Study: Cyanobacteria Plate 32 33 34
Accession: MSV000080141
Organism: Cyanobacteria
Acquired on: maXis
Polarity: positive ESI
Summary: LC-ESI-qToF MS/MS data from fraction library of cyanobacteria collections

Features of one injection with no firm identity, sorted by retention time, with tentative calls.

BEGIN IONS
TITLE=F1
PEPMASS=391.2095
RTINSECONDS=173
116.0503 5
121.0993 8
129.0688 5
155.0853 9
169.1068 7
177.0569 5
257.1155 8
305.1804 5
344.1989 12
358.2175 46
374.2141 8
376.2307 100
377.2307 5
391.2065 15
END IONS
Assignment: By mass alone: 155.0853 C12H11+, 116.0503 C8H6N+.

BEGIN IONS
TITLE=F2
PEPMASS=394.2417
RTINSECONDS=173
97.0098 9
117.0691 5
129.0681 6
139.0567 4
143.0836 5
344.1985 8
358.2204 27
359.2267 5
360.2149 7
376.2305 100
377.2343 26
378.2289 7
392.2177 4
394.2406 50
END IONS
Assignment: Best ion formula, uncertain: C22H36NO3S+. This scan alone may not settle the call. (p = 0.82).
Peaks:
  394.2406 = C22H36NO3S+ precursor
  376.2305 = C22H34NO2S+ loss of H2O
  358.2204 = C22H32NOS+ loss of 2 H2O
  139.0567 = C8H11S+
  117.0691 = C9H9+
  97.0098 = C5H5S+

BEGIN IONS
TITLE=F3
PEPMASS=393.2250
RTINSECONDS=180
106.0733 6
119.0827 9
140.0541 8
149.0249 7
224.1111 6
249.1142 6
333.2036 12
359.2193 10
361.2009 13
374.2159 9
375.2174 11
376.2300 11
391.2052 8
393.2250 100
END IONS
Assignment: Best ion formula, uncertain: C20H34NaO6+.

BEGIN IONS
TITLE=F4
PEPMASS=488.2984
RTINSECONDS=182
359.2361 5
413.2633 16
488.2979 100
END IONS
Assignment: Tentatively glycocholic acid, CC(CCC(=O)NCC(=O)O)C1CCC2C3C(O)CC4CC(O)CCC4(C)C3CC(O)C12C (C26H43NO6, [M+Na]+). Likely class: Steroids and steroid derivatives. This scan alone may not settle the call. (p = 0.55).
Structure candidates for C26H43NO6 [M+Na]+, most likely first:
  glycocholic acid, CC(CCC(=O)NCC(=O)O)C1CCC2C3C(O)CC4CC(O)CCC4(C)C3CC(O)C12C 55%
  CC(CCC(=O)NCC(=O)O)C1CCC2C3CC(O)C4CC(O)CCC4(C)C3CC(O)C12C 3%
  something else 42%
Peaks:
  488.2979 = C26H43NNaO6+ precursor
  413.2633 = C24H38NaO4+ loss of C2H5NO2

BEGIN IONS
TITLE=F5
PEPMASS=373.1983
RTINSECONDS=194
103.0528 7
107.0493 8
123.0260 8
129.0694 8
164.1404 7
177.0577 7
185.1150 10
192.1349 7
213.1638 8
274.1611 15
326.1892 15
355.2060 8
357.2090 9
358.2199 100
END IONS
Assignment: Best ion formula, uncertain: C20H30NaO5+. This scan alone may not settle the call. Much of the strong signal is not assigned to this ion.

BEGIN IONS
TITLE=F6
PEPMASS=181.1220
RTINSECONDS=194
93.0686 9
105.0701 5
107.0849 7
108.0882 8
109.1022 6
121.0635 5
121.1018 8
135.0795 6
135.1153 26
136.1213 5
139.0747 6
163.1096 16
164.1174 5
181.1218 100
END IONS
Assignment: Likely formula C11H16O2 ([M+H]+, ion C11H17O2+).

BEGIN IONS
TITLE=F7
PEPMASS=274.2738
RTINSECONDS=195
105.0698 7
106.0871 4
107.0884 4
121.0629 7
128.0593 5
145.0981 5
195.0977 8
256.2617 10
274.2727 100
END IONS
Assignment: Ion formula C16H36NO2+; adduct and structure open.

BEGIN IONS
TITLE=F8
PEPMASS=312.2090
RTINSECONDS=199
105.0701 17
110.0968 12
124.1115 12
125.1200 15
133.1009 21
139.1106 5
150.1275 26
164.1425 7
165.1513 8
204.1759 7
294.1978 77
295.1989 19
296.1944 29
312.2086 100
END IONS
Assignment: Best ion formula, uncertain: C18H31ClNO+. (p = 0.59).
Peaks:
  312.2086 = C18H31ClNO+ precursor
  294.1978 = C18H29ClN+ loss of H2O
  204.1759 = C14H22N+ loss of C4H9ClO
  164.1425 = C11H18N+ loss of C7H13ClO
  150.1275 = C10H16N+ loss of C8H15ClO
  139.1106 = C9H15O+ loss of C9H16ClN
  133.1009 = C10H13+ loss of C8H18ClNO
  124.1115 = C8H14N+ loss of C10H17ClO
  110.0968 = C7H12N+
  105.0701 = C8H9+

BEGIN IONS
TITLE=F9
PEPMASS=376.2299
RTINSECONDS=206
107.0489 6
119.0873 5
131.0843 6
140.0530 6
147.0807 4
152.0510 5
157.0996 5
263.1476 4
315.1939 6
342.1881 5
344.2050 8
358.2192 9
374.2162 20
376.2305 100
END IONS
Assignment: Best ion formula, uncertain: C22H34NO2S+. This scan alone may not settle the call. (p = 0.73).
Peaks:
  376.2305 = C22H34NO2S+ precursor
  358.2192 = C22H32NOS+ loss of H2O
  344.2050 = C21H30NOS+ loss of CH4O
  342.1881 = C21H28NOS+ loss of CH6O
  263.1476 = C16H23OS+ loss of C6H11NO
  147.0807 = C10H11O+
  140.0530 = C7H10NS+
  107.0489 = C7H7O+

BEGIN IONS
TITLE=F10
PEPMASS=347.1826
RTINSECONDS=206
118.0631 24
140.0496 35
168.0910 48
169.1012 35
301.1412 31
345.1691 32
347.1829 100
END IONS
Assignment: Best ion formula, uncertain: C18H28NaO5+. Another ion of the same compound would help confirm this. (p = 0.79).
Peaks:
  347.1829 = C18H28NaO5+ precursor
  301.1412 = C16H22NaO4+ loss of C2H6O
  169.1012 = C13H13+ loss of C5H15NaO5

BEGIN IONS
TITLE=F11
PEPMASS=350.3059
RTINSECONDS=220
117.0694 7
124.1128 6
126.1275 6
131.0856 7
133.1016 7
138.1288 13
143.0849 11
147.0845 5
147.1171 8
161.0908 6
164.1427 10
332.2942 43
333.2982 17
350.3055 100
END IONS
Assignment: Likely formula C22H39NO2 ([M+H]+, ion C22H40NO2+). (p = 0.71).
Peaks:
  350.3055 = C22H40NO2+ precursor
  332.2942 = C22H38NO+ loss of H2O
  164.1427 = C11H18N+ loss of C11H22O2
  147.1171 = C11H15+
  143.0849 = C11H11+
  133.1016 = C10H13+
  131.0856 = C10H11+
  126.1275 = C8H16N+
  124.1128 = C8H14N+
  117.0694 = C9H9+

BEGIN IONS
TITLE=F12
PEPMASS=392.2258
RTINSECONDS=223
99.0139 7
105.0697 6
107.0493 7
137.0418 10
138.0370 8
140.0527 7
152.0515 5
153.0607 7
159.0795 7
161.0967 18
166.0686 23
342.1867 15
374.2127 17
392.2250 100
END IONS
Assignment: Best ion formula, uncertain: C22H34NO3S+. (p = 0.70).
Peaks:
  392.2250 = C22H34NO3S+ precursor
  374.2127 = C22H32NO2S+ loss of H2O
  342.1867 = C21H28NOS+ loss of CH6O2
  166.0686 = C9H12NS+
  161.0967 = C11H13O+
  159.0795 = C11H11O+
  153.0607 = C8H11NS+•
  140.0527 = C7H10NS+
  138.0370 = C7H8NS+
  137.0418 = C8H9S+
  107.0493 = C7H7O+
  105.0697 = C8H9+

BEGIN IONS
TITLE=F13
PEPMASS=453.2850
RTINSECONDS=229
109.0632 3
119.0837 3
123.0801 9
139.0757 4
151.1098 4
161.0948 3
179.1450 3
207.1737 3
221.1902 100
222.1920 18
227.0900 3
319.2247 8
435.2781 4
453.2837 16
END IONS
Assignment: Best ion formula, uncertain: C25H41O7+. (p = 0.51).
Peaks:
  453.2837 = C25H41O7+ precursor
  319.2247 = C20H31O3+ loss of C5H10O4
  221.1902 = C15H25O+
  123.0801 = C8H11O+

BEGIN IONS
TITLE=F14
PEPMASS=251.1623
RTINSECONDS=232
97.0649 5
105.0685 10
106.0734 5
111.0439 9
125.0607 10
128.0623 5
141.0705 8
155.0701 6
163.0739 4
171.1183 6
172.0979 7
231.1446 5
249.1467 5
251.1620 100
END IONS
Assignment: Unassigned.

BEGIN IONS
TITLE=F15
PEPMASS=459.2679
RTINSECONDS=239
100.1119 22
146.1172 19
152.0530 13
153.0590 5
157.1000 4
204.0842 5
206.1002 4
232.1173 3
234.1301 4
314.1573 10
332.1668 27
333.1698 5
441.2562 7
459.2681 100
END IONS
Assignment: Best ion formula, uncertain: C26H39N2O3S+. (p = 0.77).
Peaks:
  459.2681 = C26H39N2O3S+ precursor
  441.2562 = C26H37N2O2S+ loss of H2O
  332.1668 = C19H26NO2S+ loss of C7H13NO
  314.1573 = C19H24NOS+ loss of C7H15NO2
  234.1301 = C14H20NS+
  206.1002 = C12H16NS+
  204.0842 = C12H14NS+
  157.1000 = C12H13+
  152.0530 = C8H10NS+
  146.1172 = C7H16NO2+
  100.1119 = C6H14N+
